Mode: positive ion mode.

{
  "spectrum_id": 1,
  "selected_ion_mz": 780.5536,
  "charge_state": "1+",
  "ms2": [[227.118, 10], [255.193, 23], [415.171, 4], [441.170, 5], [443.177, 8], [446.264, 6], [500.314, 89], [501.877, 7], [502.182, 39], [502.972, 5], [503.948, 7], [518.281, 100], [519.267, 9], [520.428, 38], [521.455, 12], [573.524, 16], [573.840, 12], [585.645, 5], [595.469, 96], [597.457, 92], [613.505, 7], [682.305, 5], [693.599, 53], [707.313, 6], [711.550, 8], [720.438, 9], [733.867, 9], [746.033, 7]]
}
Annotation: Tentative composition C44H79NO8P+. It comes off at 473 s.

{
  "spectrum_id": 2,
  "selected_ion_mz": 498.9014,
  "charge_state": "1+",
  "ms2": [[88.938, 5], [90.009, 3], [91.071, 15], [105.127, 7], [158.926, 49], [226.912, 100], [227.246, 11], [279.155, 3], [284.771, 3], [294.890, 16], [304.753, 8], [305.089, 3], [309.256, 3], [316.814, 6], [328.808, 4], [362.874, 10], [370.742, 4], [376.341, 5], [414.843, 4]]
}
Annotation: Likely inorganic or metal-containing ion. It comes off at 496 s.

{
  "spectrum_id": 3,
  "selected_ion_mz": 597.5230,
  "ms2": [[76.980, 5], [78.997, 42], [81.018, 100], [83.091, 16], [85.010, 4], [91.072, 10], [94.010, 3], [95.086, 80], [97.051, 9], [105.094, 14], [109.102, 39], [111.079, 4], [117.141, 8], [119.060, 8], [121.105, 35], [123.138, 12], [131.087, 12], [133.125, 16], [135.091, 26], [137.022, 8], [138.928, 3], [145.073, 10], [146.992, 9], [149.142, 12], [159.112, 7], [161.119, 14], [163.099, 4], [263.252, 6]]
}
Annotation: Low-mass fragments fit 135.091 C8H11N2+, 119.060 C7H7N2+, 97.051 C3H5N4+. No confident formula. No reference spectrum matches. It comes off at 494 s.

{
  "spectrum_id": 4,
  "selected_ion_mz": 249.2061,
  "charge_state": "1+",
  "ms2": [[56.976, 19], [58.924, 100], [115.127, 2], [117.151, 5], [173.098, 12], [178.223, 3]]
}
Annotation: The ion is C13H29O4+. This scan alone may not settle the call. Some main peaks are unassigned, so the spectrum may be mixed. It comes off at 467 s.

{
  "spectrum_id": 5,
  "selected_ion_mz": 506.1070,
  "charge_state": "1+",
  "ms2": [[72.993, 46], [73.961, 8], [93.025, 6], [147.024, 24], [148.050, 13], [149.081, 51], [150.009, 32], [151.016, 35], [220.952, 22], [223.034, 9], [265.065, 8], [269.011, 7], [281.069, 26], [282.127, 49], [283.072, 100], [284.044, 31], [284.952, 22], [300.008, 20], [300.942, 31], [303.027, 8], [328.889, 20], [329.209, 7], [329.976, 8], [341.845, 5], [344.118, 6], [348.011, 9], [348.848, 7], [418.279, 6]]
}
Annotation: Low-mass fragments fit 149.081 C6H13O4+, 148.050 C7H6N3O+. No confident formula. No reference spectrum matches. It comes off at 450 s.

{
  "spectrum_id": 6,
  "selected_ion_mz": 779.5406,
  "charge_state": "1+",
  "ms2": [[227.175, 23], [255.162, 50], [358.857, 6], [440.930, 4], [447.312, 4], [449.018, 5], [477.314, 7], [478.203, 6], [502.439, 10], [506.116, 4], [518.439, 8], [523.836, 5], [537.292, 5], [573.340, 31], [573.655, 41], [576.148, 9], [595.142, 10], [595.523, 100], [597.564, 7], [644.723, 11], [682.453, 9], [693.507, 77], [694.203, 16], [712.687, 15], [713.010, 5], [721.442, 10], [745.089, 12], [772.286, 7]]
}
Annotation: Tentative composition C44H77NO8P+. The selected precursor is its M+1 isotope peak. It comes off at 470 s.

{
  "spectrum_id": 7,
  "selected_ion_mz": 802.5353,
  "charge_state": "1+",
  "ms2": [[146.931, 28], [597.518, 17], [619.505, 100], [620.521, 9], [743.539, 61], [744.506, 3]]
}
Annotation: The ion is C44H78NNaO8P+. This scan alone may not settle the call. It comes off at 492 s.

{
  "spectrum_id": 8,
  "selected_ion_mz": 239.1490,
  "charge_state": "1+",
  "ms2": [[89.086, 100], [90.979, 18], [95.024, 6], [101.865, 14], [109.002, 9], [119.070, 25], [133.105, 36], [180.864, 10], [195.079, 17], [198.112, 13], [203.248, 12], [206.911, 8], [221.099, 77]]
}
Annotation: Low-mass fragments fit 119.070 C5H11O3+, 95.024 C4H3N2O+. No confident formula. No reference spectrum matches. It comes off at 448 s.

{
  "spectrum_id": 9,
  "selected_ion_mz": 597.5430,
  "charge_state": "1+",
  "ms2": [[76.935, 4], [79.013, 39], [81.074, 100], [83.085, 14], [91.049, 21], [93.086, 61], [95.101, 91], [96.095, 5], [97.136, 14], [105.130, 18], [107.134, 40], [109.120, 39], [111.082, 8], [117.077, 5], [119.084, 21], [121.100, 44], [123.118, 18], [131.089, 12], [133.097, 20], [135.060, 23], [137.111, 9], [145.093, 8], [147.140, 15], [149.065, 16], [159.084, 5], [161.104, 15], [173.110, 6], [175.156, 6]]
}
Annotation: Low-mass fragments fit 133.097 C5H13N2O2+, 83.085 C6H11+. No confident formula. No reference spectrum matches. It comes off at 498 s.

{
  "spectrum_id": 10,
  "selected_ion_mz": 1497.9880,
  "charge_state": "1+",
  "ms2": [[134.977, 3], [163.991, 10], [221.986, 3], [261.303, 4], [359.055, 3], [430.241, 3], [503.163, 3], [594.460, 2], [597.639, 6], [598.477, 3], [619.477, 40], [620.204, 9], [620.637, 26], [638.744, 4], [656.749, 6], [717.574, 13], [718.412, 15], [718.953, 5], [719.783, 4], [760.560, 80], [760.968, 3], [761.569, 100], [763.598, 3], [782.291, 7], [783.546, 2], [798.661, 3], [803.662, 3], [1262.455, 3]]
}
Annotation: Tentative composition C82H144N2NaO16P2+. This ion alone may not settle the call. Some main peaks are unassigned, so the spectrum may be mixed. It comes off at 505 s.

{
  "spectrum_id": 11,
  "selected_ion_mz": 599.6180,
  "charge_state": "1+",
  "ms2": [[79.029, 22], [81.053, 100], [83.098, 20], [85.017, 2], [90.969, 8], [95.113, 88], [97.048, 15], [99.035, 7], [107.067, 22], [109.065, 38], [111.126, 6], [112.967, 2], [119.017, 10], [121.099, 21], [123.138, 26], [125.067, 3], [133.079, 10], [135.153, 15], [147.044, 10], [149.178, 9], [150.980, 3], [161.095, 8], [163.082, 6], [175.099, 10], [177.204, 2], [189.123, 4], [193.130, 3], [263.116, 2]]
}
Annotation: Low-mass fragments fit 109.065 C7H9O+, 79.029 C4H3N2+. No confident formula. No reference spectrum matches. It comes off at 474 s.

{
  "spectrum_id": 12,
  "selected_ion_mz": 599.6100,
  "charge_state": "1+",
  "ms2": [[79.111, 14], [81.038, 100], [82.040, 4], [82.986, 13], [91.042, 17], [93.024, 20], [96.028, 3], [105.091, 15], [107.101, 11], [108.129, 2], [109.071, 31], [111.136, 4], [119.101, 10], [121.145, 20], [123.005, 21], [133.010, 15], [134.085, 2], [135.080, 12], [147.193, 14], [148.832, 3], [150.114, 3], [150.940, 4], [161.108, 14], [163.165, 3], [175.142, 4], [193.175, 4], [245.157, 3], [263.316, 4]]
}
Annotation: Low-mass fragments fit 135.080 C9H11O+, 105.091 C5H13O2+. No confident formula. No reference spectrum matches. It comes off at 467 s.

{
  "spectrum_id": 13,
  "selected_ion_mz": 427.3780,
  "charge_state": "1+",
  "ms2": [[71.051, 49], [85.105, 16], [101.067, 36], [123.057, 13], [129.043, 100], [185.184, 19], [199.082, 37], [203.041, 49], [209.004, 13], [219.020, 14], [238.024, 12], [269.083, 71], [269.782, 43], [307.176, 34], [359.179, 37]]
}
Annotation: The ion is C26H51O4+. This scan alone may not settle the call. Some main peaks are unassigned, so the spectrum may be mixed. It comes off at 473 s.

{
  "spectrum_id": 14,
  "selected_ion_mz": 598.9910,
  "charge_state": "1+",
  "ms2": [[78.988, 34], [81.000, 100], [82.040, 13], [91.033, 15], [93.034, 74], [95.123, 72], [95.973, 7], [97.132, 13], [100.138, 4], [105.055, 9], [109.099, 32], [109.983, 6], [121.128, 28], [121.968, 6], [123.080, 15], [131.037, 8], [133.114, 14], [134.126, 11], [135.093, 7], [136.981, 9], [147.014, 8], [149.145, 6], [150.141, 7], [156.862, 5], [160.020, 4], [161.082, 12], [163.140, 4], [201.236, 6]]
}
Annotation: Low-mass fragments fit 161.082 C8H9N4+, 123.080 C8H11O+, 82.040 C3H4N3+. No confident formula. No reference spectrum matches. It comes off at 494 s.

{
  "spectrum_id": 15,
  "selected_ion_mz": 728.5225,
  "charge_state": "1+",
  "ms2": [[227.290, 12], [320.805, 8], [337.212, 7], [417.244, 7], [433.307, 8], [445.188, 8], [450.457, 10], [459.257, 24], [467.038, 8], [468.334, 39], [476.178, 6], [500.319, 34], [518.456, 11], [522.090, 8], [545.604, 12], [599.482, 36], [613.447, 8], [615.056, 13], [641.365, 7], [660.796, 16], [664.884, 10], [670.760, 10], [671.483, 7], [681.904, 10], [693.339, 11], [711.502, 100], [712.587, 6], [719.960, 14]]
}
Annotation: Tentative composition C40H75NO8P+. This scan alone may not settle the call. It comes off at 448 s.

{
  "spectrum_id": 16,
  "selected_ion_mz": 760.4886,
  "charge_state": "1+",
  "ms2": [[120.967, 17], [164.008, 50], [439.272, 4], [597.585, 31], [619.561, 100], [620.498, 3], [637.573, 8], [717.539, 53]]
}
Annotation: Tentative composition C41H72NNaO8P+. It comes off at 510 s.

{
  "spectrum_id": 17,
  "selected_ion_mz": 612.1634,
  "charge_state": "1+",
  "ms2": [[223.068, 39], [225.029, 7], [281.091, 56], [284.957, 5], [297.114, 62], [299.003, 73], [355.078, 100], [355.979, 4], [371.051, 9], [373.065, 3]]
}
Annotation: Likely siloxane background ion. This scan alone may not settle the call. It comes off at 451 s.

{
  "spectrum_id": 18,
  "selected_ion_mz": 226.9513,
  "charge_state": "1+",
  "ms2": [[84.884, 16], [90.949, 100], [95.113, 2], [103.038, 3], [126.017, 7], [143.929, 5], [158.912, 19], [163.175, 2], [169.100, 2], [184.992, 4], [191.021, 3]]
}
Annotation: Probably not a sample metabolite as such: salt cluster ion, C3HO4F3Na3+. This scan alone may not settle the call. It comes off at 472 s.

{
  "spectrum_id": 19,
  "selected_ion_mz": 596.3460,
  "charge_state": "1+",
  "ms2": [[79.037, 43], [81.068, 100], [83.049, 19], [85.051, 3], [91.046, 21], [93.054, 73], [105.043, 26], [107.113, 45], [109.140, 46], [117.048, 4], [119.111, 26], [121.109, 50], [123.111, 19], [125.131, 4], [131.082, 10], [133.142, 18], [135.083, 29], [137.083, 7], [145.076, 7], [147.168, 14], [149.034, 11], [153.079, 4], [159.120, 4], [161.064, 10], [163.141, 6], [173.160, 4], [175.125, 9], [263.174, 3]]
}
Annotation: Low-mass fragments fit 149.034 C7H5N2O2+, 145.076 C9H9N2+, 93.054 C3H9O3+, 83.049 C5H7O+. No confident formula. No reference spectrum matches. It comes off at 502 s.

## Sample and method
Species: Komagataella phaffii
MS platform: Orbitrap ID-X
Sample: material: yeast cells; method: reverse phase, positive mode, MSn (MS3) on Orbitrap ID-X
Data set: Komagataella phaffii lipids RP IDX
